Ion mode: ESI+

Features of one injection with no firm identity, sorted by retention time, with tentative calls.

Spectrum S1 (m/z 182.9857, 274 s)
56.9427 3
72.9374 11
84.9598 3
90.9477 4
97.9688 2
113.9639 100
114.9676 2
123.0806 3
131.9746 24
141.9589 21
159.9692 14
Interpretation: Likely inorganic or metal-containing ion. Confidence 0.80.

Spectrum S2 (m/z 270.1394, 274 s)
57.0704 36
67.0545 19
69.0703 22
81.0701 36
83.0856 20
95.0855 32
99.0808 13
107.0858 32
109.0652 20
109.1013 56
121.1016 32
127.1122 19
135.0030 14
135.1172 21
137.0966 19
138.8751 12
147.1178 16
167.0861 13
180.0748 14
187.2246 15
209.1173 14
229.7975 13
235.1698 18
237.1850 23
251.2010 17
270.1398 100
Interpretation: Small ions: 69.0703 C5H9+, 67.0545 C5H7+, 57.0704 C4H9+.

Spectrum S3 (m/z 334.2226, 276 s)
57.0340 10 C3H5O+
67.0546 13 C5H7+
69.0703 7 C5H9+
71.0858 16 C5H11+
81.0700 17 C6H9+
83.0857 14 C6H11+
89.0598 9 C4H9O2+
90.9767 15
91.8875 13
91.8899 8
93.0700 9 C7H9+
95.0857 16 C7H11+
97.0649 22 C6H9O+
97.1013 35 C7H13+
99.0441 12 C5H7O2+
99.0803 9 C6H11O+
109.1014 19 C8H13+
111.0807 11 C7H11O+
113.0600 10 C6H9O2+
115.0757 14 C6H11O2+
119.0862 7 C9H11+
119.1346 7
121.1015 12 C9H13+
123.0808 7 C8H11O+
125.0964 58 C8H13O+
135.0804 8 C9H11O+
139.0754 7 C8H11O2+
143.1071 8 C8H15O2+
149.0232 7 C8H5O3+
149.0963 14 C10H13O+
155.1067 16 C9H15O2+
171.1017 48 C9H15O3+
173.1177 25 C9H17O3+
189.1125 100 C9H17O4+
190.1162 14
233.2343 6
Interpretation: Ion C16H32NO6+, likely [M+NH4]+ of C16H28O6; structure open. Confidence 0.82.
Structure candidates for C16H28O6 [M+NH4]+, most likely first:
O=C(O)CCCCCC1COOC2(CCCCCC2)OOC1 (0.06)
9-(hexanoyloxymethoxy)-9-oxononanoic acid, CCCCCC(=O)OCOC(=O)CCCCCCCC(=O)O (0.05)
other (0.89)
